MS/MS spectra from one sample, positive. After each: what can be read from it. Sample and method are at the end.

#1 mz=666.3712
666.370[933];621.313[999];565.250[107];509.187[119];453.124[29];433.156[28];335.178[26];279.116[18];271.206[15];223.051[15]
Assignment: Candidate ion formulas, none certain: C31H56NO14+, score 0.42. Neutral losses: C2H7N to 621.313. tR 4.7 min.

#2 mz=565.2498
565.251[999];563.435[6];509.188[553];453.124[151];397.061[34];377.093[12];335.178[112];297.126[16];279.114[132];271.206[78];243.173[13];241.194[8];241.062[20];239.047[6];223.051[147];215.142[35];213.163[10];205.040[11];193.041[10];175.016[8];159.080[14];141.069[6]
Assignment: Tentative composition C29H43O7P2+. tR 4.7 min.
Assigned peaks: 215.142: C15H19O+; 223.051: C11H12O3P+; 271.206: C19H27O+; 279.114: C15H20O3P+; 397.061: C17H19O7P2+; 453.124: C21H27O7P2+; 509.188: C25H35O7P2+ (C4H8 lost); 565.251: C29H43O7P2+ precursor

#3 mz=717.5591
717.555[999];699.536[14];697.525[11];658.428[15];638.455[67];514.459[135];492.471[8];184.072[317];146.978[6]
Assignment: Tentative composition C39H78N2O7P+. tR 5.2 min.
Assigned peaks: 184.072: C5H15NO4P+; 717.555: C39H78N2O7P+ precursor

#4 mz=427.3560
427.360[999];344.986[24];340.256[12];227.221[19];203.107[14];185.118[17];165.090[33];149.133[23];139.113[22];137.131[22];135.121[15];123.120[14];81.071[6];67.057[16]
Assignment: Small ions: 149.133 C11H17+, 81.071 C6H9+. tR 5.1 min.

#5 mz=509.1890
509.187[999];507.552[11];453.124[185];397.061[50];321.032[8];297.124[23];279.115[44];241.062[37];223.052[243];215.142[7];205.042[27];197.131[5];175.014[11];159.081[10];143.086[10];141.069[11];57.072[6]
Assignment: Reads as metal adduct ion. tR 4.7 min.

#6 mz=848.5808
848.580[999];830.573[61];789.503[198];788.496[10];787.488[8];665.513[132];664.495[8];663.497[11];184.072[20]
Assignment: Probably PC 38:4;O, C46H84NO9P, as [M+Na]+. tR 5.1 min.
Assigned peaks: 789.503: C43H75NaO9P+ (C3H9N lost); 848.580: C46H84NNaO9P+ precursor

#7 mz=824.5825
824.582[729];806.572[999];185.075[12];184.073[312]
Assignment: Tentatively the lipid PC O-38:6;O2 (C46H82NO9P, [M+H]+). tR 4.7 min.
Assigned peaks: 184.073: C5H15NO4P+; 806.572: C46H81NO8P+ (H2O lost); 824.582: C46H83NO9P+ precursor

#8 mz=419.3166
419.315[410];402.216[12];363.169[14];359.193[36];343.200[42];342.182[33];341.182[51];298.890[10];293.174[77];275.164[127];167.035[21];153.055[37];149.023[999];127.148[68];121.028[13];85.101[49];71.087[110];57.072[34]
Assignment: Likely Diisononyl phthalate, CC(C)CCCCCCOC(=O)c1ccccc1C(=O)OCCCCCCC(C)C or a close isomer (C26H42O4, [M+H]+). tR 5.1 min.
Assigned peaks: 85.101: C6H13+; 127.148: C9H19+; 149.023: C8H5O3+; 275.164: C17H23O3+; 293.174: C17H25O4+; 419.315: C26H43O4+ precursor
Chance of each structure for C26H42O4 [M+H]+: Diisononyl phthalate, CC(C)CCCCCCOC(=O)c1ccccc1C(=O)OCCCCCCC(C)C: 0.75; Bis(3,5,5-trimethylhexyl) phthalate, CC(CCOC(=O)c1ccccc1C(=O)OCCC(C)CC(C)(C)C)CC(C)(C)C: 0.08; none of these: 0.17

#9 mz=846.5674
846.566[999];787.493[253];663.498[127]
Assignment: Tentative composition C46H82NNaO9P+. A better scan would help confirm this. tR 5.1 min.

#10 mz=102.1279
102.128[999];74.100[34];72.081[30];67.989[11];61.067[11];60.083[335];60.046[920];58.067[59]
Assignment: Tentative composition C6H16N+. tR 5.1 min.

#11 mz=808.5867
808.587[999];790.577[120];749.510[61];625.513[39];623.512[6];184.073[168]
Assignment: Probably PC 38:5, C46H82NO8P, as [M+H]+. A better scan would help confirm this. tR 5.1 min.
Assigned peaks: 184.073: C5H15NO4P+; 749.510: C43H74O8P+ (C3H9N lost); 790.577: C46H81NO7P+ (H2O lost); 808.587: C46H83NO8P+ precursor

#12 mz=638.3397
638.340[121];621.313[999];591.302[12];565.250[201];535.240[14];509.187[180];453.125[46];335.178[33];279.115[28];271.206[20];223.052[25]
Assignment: Tentative composition C33H54NO7P2+. tR 4.9 min.
Assigned peaks: 453.125: C21H27O7P2+; 509.187: C25H35O7P2+; 565.250: C29H43O7P2+ (C4H11N lost); 621.313: C33H51O7P2+ (NH3 lost); 638.340: C33H54NO7P2+ precursor
Chance of each structure for C33H50O7P2 [M+NH4]+: CC(C)(C)c1ccc(OP2OCC3(CO2)COP(=O)(Oc2ccc(C(C)(C)C)cc2C(C)(C)C)OC3)c(C(C)(C)C)c1: 0.39; none of these: 0.61

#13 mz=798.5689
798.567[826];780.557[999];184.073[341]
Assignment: C44H81NO9P+; most likely C44H80NO9P as [M+H]+. No structure assigned. tR 5.0 min.
Assigned peaks: 184.073: C5H15NO4P+; 780.557: C44H79NO8P+ (H2O lost); 798.567: C44H81NO9P+ precursor

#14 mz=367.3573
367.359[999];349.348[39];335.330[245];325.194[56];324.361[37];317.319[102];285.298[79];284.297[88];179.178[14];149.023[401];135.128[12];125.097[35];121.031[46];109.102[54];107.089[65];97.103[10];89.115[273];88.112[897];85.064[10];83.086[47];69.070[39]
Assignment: Neutral losses: CH4O to 335.330. Small ions: 109.102 C8H13+, 88.112 C5H14N+, 83.086 C6H11+. tR 5.1 min.

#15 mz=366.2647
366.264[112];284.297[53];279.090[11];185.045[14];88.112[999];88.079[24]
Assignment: Tentative composition C21H36NO4+. tR 5.1 min.
Assigned peaks: 88.112: C5H14N+; 366.264: C21H36NO4+ precursor

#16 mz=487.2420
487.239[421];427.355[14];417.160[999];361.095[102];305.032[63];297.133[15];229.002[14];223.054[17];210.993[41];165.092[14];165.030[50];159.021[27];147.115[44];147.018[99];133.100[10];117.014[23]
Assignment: C24H41O6P2+; most likely C24H40O6P2 as [M+H]+. No structure assigned. tR 5.2 min.
Assigned peaks: 305.032: C11H15O6P2+; 361.095: C15H23O6P2+; 417.160: C19H31O6P2+ (C5H10 lost); 487.239: C24H41O6P2+ precursor
Chance of each structure for C24H40O6P2 [M+H]+: CC(C)(C)COP1OCC2(CO1)COP(Oc1ccc(C(C)(C)C)cc1C(C)(C)C)OC2 (in silico): 0.20; none of these: 0.80

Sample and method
This injection: run type: pooled QC
Dataset: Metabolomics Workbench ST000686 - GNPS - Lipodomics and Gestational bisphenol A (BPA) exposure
Keywords: Metabolomics Workbench, ST000686, MS analysis
